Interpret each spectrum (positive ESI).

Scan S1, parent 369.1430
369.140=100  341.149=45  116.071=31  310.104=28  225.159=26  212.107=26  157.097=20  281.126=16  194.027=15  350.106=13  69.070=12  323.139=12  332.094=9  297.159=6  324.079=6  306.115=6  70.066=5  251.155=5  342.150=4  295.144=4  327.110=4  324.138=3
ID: Best ion formula, uncertain: C18H22N2NaO5+. Another ion of the same compound would help confirm this. Observed at 577 s.
Peak formulas, by exact mass: 69.070 = C5H9+; 70.066 = C4H8N+; 116.071 = C5H10NO2+; 157.097 = C7H13N2O2+; 212.107 = C14H14NO+ (loss of C4H8NNaO4); 251.155 = C17H19N2+ (loss of CH3NaO5); 281.126 = C15H18N2NaO2+ (loss of C3H4O3); 295.144 = C18H19N2O2+ (loss of H3NaO3); 310.104 = C16H17NNaO4+ (loss of C2H5NO); 369.140 = C18H22N2NaO5+ (precursor)

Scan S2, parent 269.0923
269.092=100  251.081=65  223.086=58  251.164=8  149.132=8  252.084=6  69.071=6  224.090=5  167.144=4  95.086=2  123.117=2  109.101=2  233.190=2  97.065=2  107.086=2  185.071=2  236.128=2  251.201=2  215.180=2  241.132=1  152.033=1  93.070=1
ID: [M+H]+ of C15H12N2O3; best candidate, uncertain: 4-oxo-4-(9H-pyrido[3,4-b]indol-1-yl)butanoic acid, O=C(O)CCC(=O)c1nccc2c1[nH]c1ccccc12. Observed at 578 s.
Peak formulas, by exact mass: 223.086 = C14H11N2O+ (loss of CH2O2); 251.081 = C15H11N2O2+ (loss of H2O); 269.092 = C15H13N2O3+ (precursor)
Chance of each structure for C15H12N2O3 [M+H]+: 4-oxo-4-(9H-pyrido[3,4-b]indol-1-yl)butanoic acid, O=C(O)CCC(=O)c1nccc2c1[nH]c1ccccc12 (50%); not listed (50%)

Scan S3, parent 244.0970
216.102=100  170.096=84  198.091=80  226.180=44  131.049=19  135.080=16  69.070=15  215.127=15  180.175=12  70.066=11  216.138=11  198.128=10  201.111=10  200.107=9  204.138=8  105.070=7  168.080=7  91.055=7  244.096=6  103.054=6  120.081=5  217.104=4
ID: [M+H]+ of C14H13NO3; best candidate, uncertain: 2-(2-formylpyrrol-1-yl)-3-phenylpropanoic acid, O=Cc1cccn1C(Cc1ccccc1)C(=O)O. Observed at 578 s.
Peak formulas, by exact mass: 69.070 = C5H9+ (loss of C9H5NO3); 70.066 = C4H8N+ (loss of C10H6O3); 91.055 = C7H7+ (loss of C7H7NO3); 103.054 = C8H7+ (loss of C6H7NO3); 105.070 = C8H9+ (loss of C6H5NO3); 120.081 = C8H10N+ (loss of C6H4O3); 131.049 = C9H7O+ (loss of C5H7NO2); 135.080 = C9H11O+ (loss of C5H3NO2); 168.080 = C12H10N+ (loss of C2H4O3); 170.096 = C12H12N+ (loss of C2H2O3); 198.091 = C13H12NO+ (loss of CH2O2); 200.107 = C13H14NO+ (loss of CO2); 216.102 = C13H14NO2+ (loss of CO); 244.096 = C14H14NO3+ (precursor)
Chance of each structure for C14H13NO3 [M+H]+: 2-(2-formylpyrrol-1-yl)-3-phenylpropanoic acid, O=Cc1cccn1C(Cc1ccccc1)C(=O)O (65%); O=C(O)C1=CCC2C(Cc3ccccc3)C(=O)N12 (4%); not listed (31%)

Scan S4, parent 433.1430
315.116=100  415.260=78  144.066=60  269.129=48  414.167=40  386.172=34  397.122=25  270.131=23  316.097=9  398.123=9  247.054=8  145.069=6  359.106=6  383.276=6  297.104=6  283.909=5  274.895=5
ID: Mass differences fit 2 H2O to 397.122. By mass alone: 144.066 C6H10NO3+. No formula scored well. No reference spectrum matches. Observed at 580 s.

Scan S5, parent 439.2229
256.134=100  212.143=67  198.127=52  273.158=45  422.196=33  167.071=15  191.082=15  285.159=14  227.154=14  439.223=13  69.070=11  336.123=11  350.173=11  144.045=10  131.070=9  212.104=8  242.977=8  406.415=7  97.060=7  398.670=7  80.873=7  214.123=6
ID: Likely formula C25H30N2O5 ([M+H]+, ion C25H31N2O5+). Observed at 580 s.
Peak formulas, by exact mass: 69.070 = C5H9+; 131.070 = C6H11O3+; 144.045 = C9H6NO+; 167.071 = C9H11O3+; 191.082 = C10H11N2O2+; 198.127 = C14H16N+; 212.143 = C15H18N+; 214.123 = C14H16NO+; 227.154 = C15H19N2+; 256.134 = C16H18NO2+ (loss of C9H13NO3); 273.158 = C16H21N2O2+ (loss of C9H10O3); 285.159 = C17H21N2O2+ (loss of C8H10O3); 336.123 = C20H18NO4+ (loss of C5H13NO); 350.173 = C22H24NO3+ (loss of C3H7NO2); 422.196 = C25H28NO5+ (loss of NH3); 439.223 = C25H31N2O5+ (precursor)

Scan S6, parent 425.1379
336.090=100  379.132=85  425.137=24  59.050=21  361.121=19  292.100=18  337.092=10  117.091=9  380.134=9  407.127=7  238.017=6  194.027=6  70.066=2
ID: Mass differences fit CH2O2 to 379.132, CH2O2 + H2O to 361.121. Formula candidates: C19H25N2O7S+, score 0.76. If right, neutral C19H24N2O7S, [M+H]+. If C19H25N2O7S+: main product ions: 407.127 C19H23N2O6S+, 379.132 C18H23N2O5S+, 361.121 C18H21N2O4S+, 336.090 C16H18NO5S+, 292.100 C15H18NO3S+, 238.017 C10H8NO4S+, 194.027 C9H8NO2S+, 117.091 C6H13O2+, 59.050 C3H7O+. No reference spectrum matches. Observed at 581 s.

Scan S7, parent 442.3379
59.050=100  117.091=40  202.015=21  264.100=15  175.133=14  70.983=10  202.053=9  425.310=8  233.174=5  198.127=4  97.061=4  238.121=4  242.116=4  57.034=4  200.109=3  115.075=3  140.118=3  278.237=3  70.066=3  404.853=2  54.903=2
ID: Likely PPG (7), CC(O)COC(C)COC(C)COC(C)COC(C)COC(C)COC(C)CO (C21H44O8, [M+NH4]+). Observed at 582 s.
Peak formulas, by exact mass: 59.050 = C3H7O+; 117.091 = C6H13O2+; 175.133 = C9H19O3+; 198.127 = C14H16N+; 233.174 = C12H25O4+; 425.310 = C21H45O8+ (loss of NH3)
Chance of each structure for C21H44O8 [M+NH4]+: PPG (7), CC(O)COC(C)COC(C)COC(C)COC(C)COC(C)COC(C)CO (82%); CC(O)COCC(C)OCC(C)OCC(C)OCC(C)OCC(C)OCC(C)O (3%); not listed (15%)

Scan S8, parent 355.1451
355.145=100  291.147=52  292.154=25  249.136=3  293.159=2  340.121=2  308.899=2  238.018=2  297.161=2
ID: Best ion formula, uncertain: C18H24N2NaO2S+. Another ion of the same compound would help confirm this. Observed at 582 s.
Peak formulas, by exact mass: 249.136 = C15H18N2Na+ (loss of C3H6O2S); 291.147 = C17H20N2NaO+ (loss of CH4OS); 292.154 = C17H21N2NaO+•; 355.145 = C18H24N2NaO2S+ (precursor)

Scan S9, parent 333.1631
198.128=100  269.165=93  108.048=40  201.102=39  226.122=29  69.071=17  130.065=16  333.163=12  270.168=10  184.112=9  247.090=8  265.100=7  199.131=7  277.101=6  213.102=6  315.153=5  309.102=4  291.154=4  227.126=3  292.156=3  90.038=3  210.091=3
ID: Best ion formula, uncertain: C18H25N2O2S+. Observed at 582 s.
Peak formulas, by exact mass: 69.071 = C5H9+; 108.048 = C3H10NOS+; 130.065 = C9H8N+; 184.112 = C13H14N+ (loss of C5H11NO2S); 198.128 = C14H16N+ (loss of C4H9NO2S); 201.102 = C12H13N2O+ (loss of C6H12OS); 213.102 = C13H13N2O+ (loss of C5H12OS); 226.122 = C15H16NO+ (loss of C3H9NOS); 247.090 = C13H15N2OS+ (loss of C5H10O); 265.100 = C13H17N2O2S+ (loss of C5H8); 269.165 = C17H21N2O+ (loss of CH4OS); 277.101 = C14H17N2O2S+ (loss of C4H8); 315.153 = C18H23N2OS+ (loss of H2O); 333.163 = C18H25N2O2S+ (precursor)

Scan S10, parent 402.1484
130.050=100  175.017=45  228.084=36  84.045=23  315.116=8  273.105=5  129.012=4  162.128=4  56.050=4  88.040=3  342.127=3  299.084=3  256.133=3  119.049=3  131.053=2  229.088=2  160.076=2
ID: Formula candidates: C20H24N3O4S+, score 0.75. If right, neutral C20H23N3O4S, [M+H]+. If C20H24N3O4S+: fragments: 315.116 C17H19N2O2S+, 273.105 C15H17N2OS+, 228.084 C14H14NS+, 162.128 C11H16N+, 130.050 C5H8NO3+, 129.012 C4H5N2OS+, 84.045 C4H6NO+. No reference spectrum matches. Observed at 582 s.

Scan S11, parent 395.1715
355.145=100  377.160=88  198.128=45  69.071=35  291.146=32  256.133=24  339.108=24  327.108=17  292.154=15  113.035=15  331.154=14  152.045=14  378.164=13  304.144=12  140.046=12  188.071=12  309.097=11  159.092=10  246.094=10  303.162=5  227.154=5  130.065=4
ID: Best ion formula, uncertain: C21H23N4O4+. Observed at 582 s.
Peak formulas, by exact mass: 69.071 = C5H9+; 113.035 = C4H5N2O2+; 130.065 = C9H8N+; 140.046 = C5H6N3O2+; 152.045 = C6H6N3O2+; 159.092 = C10H11N2+; 188.071 = C11H10NO2+; 198.128 = C14H16N+ (loss of C7H7N3O4); 227.154 = C15H19N2+ (loss of C6H4N2O4); 256.133 = C16H18NO2+ (loss of C5H5N3O2); 303.162 = C19H19N4+ (loss of C2H4O4); 304.144 = C19H18N3O+ (loss of C2H5NO3); 309.097 = C16H13N4O3+ (loss of C5H10O); 327.108 = C16H15N4O4+ (loss of C5H8); 331.154 = C20H19N4O+ (loss of CH2O2 + H2O); 339.108 = C17H15N4O4+ (loss of C4H8); 377.160 = C21H21N4O3+ (loss of H2O)
Chance of each structure for C21H22N4O4 [M+H]+: MSX-2, C#CCn1c(=O)c2c(nc(C=Cc3cccc(OC)c3)n2C)n(CCCO)c1=O (20%); not listed (80%)

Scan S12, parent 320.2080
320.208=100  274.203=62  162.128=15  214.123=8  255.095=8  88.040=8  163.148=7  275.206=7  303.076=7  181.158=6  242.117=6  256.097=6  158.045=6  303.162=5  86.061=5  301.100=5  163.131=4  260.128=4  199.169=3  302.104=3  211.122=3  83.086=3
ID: Mass differences fit CH2O2 to 274.203. Formula candidates: C15H30NO6+, score 0.53. If right, neutral C15H29NO6, [M+H]+. If C15H30NO6+: fragment formulas: 274.203 C14H28NO4+, 199.169 C12H23O2+, 181.158 C12H21O+, 163.148 C12H19+, 162.128 C11H16N+, 158.045 C6H8NO4+, 88.040 C3H6NO2+, 86.061 C4H8NO+, 83.086 C6H11+. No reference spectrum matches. Observed at 583 s.

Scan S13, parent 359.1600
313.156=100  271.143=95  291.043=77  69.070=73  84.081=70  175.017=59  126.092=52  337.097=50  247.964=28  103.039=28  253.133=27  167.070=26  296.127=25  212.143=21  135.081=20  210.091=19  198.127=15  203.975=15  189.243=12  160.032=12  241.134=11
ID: Best ion formula, uncertain: C19H23N2O5+. Observed at 584 s.
Peak formulas, by exact mass: 69.070 = C5H9+; 84.081 = C5H10N+; 103.039 = C4H7O3+; 126.092 = C7H12NO+; 135.081 = C9H11O+; 167.070 = C9H11O3+ (loss of C10H12N2O2); 198.127 = C14H16N+ (loss of C5H7NO5); 210.091 = C14H12NO+ (loss of C5H11NO4); 212.143 = C15H18N+ (loss of C4H5NO5); 241.134 = C15H17N2O+ (loss of C4H6O4); 253.133 = C16H17N2O+ (loss of C3H6O4); 271.143 = C16H19N2O2+ (loss of C3H4O3); 296.127 = C18H18NO3+ (loss of CH5NO2); 313.156 = C18H21N2O3+ (loss of CH2O2)

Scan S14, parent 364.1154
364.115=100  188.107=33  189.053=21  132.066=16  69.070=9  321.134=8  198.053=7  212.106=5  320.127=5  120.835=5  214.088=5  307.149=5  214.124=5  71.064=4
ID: Likely formula C19H19NO5 ([M+Na]+, ion C19H19NNaO5+). Another ion of the same compound would help confirm this. Observed at 584 s.
Peak formulas, by exact mass: 69.070 = C5H9+; 132.066 = C5H10NO3+; 188.107 = C12H14NO+ (loss of C7H5NaO4); 189.053 = C9H10NaO3+ (loss of C10H9NO2); 198.053 = C10H9NNaO2+ (loss of C9H10O3); 212.106 = C14H14NO+ (loss of C5H5NaO4); 214.124 = C14H16NO+ (loss of C5H3NaO4); 320.127 = C18H19NNaO3+ (loss of CO2); 364.115 = C19H19NNaO5+ (precursor)

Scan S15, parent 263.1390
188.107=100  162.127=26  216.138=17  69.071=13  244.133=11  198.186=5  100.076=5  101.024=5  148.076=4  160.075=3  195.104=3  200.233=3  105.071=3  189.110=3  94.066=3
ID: Likely formula C14H18N2O3 ([M+H]+, ion C14H19N2O3+). Observed at 584 s.
Peak formulas, by exact mass: 69.071 = C5H9+ (loss of C9H10N2O3); 100.076 = C5H10NO+ (loss of C9H9NO2); 101.024 = C4H5O3+ (loss of C10H14N2); 148.076 = C9H10NO+ (loss of C5H9NO2); 162.127 = C11H16N+ (loss of C3H3NO3); 188.107 = C12H14NO+ (loss of C2H5NO2)
Chance of each structure for C14H18N2O3 [M+H]+: 2-[(4-piperidin-1-ylbenzoyl)amino]acetic acid, O=C(O)CNC(=O)c1ccc(N2CCCCC2)cc1 (in silico) (14%); O=C(O)CNC(=O)c1cccc(N2CCCCC2)c1 (in silico) (3%); not listed (83%)

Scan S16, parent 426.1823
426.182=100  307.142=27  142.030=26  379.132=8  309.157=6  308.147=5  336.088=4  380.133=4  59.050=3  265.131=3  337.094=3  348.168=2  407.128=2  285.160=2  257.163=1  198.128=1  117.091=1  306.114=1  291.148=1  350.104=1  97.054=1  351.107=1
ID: Best ion formula, uncertain: C21H29N3NaO3S+. Observed at 584 s.
Peak formulas, by exact mass: 59.050 = C3H7O+; 117.091 = C6H13O2+; 265.131 = C15H18N2NaO+ (loss of C6H11NO2S); 307.142 = C17H20N2NaO2+ (loss of C4H9NOS); 309.157 = C17H22N2NaO2+ (loss of C4H7NOS); 348.168 = C19H23N3NaO2+ (loss of C2H6OS); 426.182 = C21H29N3NaO3S+ (precursor)

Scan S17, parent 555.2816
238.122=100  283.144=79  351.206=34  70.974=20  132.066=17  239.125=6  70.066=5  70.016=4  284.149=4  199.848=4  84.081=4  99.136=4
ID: By mass alone: 132.066 C5H10NO3+, 70.066 C4H8N+. No formula scored well. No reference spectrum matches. Observed at 585 s.

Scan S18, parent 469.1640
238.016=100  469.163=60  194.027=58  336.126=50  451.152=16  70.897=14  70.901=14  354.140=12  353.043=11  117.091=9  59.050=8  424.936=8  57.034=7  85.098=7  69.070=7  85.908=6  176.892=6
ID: Mass differences fit H2O to 451.152. By mass alone: 117.091 C6H13O2+, 69.070 C5H9+, 59.050 C3H7O+, 57.034 C3H5O+. Formula candidates: C21H29N2O8S+, score 0.48. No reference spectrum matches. Observed at 585 s.

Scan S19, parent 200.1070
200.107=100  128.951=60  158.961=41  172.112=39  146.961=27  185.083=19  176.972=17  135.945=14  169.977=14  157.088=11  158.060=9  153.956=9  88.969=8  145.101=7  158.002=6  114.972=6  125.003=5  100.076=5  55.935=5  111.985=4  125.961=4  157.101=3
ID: Best ion formula, uncertain: C13H14NO+. Some main peaks are unassigned, so the spectrum may be mixed. Observed at 585 s.

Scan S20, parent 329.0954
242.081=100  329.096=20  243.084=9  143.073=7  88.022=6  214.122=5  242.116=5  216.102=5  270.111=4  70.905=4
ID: Formula candidates: C17H17N2O3S+, score 0.78. If right, neutral C17H16N2O3S, [M+H]+. If C17H17N2O3S+: fragment formulas: 270.111 C16H16NO3+, 242.081 C14H12NO3+, 216.102 C13H14NO2+, 214.122 C14H16NO+, 88.022 C3H6NS+. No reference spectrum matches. Observed at 587 s.

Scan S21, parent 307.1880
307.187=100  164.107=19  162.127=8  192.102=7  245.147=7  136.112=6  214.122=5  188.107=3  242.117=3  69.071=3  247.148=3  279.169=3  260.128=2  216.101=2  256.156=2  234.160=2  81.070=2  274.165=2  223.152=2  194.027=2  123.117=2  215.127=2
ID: By mass alone: 162.127 C11H16N+, 136.112 C9H14N+, 123.117 C9H15+, 81.070 C6H9+, 69.071 C5H9+. No formula scored well. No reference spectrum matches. Observed at 588 s.

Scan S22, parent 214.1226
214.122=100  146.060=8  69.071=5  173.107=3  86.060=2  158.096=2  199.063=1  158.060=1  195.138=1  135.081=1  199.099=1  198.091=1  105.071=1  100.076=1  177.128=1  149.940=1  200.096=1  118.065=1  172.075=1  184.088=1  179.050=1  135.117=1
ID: Likely formula C14H15NO ([M+H]+, ion C14H16NO+). Observed at 588 s.
Peak formulas, by exact mass: 69.071 = C5H9+ (loss of C9H7NO); 86.060 = C4H8NO+ (loss of C10H8); 100.076 = C5H10NO+ (loss of C9H6); 105.071 = C8H9+ (loss of C6H7NO); 118.065 = C8H8N+ (loss of C6H8O); 135.081 = C9H11O+ (loss of C5H5N); 146.060 = C9H8NO+ (loss of C5H8); 158.060 = C10H8NO+ (loss of C4H8); 158.096 = C11H12N+ (loss of C3H4O); 172.075 = C11H10NO+ (loss of C3H6); 198.091 = C13H12NO+ (loss of CH4); 199.099 = C13H13NO+•; 214.122 = C14H16NO+ (precursor)

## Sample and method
Organisms in the study include: Maribacter ulvicola strain DSM 15366, Algoriphagus sp. PR1, Zobellia uliginosa, Labrenzia sp. 011
Preparation in this study: Cultures in marine broth; SPE extraction eluted with 20, 50 and 100% methanol; analysed by high-resolution ESI LC-MS/MS.
Study design: Marine bacteria were cultured in marine broth and extracted by solid-phase extraction with stepwise methanol elution (20, 50, 100%). The data are for metabolite profiling of the extracts, with no defined comparison.
Sample: medium: marine broth; extract: SPE with methanol steps (20, 50, 100%)
Title: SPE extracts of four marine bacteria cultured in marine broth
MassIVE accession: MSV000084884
